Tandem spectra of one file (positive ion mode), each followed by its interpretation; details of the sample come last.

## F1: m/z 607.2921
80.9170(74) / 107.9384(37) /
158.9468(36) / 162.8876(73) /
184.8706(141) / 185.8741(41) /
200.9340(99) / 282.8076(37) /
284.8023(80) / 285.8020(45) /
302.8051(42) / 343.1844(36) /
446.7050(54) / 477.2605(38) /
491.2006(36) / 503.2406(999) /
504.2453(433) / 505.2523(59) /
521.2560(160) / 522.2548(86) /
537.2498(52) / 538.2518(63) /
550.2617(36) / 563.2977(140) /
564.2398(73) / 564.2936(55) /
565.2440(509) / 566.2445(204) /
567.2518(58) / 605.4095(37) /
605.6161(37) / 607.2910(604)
Neutral losses: CO2 to 563.2977. Candidate ion formulas, none certain: C33H44NaO9+ (66% of fragment height). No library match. It comes off at 8.5 min.

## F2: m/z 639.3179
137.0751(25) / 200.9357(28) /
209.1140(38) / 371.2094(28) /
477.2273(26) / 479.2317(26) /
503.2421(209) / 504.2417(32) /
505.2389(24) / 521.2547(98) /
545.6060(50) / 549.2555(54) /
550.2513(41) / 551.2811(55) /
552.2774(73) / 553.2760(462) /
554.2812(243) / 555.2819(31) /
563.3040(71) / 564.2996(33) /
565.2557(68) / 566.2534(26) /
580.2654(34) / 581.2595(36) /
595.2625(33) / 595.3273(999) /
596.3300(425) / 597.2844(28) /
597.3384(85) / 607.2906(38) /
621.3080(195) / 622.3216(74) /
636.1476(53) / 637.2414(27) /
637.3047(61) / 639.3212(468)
Likely formula C37H42N4O6 ([M+H]+, ion C37H43N4O6+). Class: Tetrapyrroles and derivatives. (p = 0.71). It comes off at 7.5 min.
Annotated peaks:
639.3212 = C37H43N4O6+ precursor
621.3080 = C37H41N4O5+ (H2O lost)
595.3273 = C36H43N4O4+ (CO2 lost)
563.3040 = C35H39N4O3+ (C2H4O3 lost)
553.2760 = C33H37N4O4+ (C4H6O2 lost)
552.2774 = C35H38NO5+ (C2H5N3O lost)
550.2513 = C37H32N3O2+ (H11NO4 lost)
521.2547 = C32H33N4O3+

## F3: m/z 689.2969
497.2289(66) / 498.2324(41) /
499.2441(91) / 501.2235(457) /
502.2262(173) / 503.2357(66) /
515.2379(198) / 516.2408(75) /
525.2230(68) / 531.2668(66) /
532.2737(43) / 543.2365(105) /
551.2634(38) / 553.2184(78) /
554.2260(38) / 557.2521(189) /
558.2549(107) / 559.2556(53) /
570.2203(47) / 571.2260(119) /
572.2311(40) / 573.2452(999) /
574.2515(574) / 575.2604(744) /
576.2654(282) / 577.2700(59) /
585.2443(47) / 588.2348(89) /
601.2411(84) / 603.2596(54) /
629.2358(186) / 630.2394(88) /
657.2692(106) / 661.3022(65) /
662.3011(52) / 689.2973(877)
Likely formula C38H42N4O7 ([M+Na]+, ion C38H42N4NaO7+). This ion alone may not settle the call. (p = 0.73). It comes off at 7.4 min.
Annotated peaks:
689.2973 = C38H42N4NaO7+ precursor
661.3022 = C37H42N4NaO6+ (CO lost)
657.2692 = C37H38N4NaO6+ (CH4O lost)
629.2358 = C35H34N4NaO6+ (C3H8O lost)
557.2521 = C33H34N4NaO3+
543.2365 = C32H32N4NaO3+

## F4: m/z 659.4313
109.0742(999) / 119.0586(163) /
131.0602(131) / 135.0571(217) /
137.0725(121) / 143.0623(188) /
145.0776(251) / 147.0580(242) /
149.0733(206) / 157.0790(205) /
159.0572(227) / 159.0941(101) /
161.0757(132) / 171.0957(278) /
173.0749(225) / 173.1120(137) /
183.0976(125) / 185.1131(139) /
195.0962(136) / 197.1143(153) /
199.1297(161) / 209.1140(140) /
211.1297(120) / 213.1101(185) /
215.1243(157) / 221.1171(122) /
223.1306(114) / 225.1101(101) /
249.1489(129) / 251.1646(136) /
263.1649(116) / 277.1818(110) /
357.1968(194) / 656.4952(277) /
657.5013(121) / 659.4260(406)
Tentative composition C42H59O6+. This ion alone may not settle the call. Some main peaks are unassigned, so the spectrum may be mixed. It comes off at 7.3 min.

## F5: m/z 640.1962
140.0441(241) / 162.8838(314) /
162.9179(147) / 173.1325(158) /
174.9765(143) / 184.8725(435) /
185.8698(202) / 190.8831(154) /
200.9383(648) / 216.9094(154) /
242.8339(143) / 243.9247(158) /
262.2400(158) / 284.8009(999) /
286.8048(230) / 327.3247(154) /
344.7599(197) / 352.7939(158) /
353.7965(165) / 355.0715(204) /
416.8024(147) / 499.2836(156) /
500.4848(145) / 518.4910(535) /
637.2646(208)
No confident formula. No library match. It comes off at 8.7 min.

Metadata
Species named by the depositors: Rivulariaceae
Instrument: maXis
This injection: method: C18 reversed phase LC-MS/MS, maXis Q-TOF, ESI
Title: Cyanobacteria extracts and fractions - LC-MSMS
Repository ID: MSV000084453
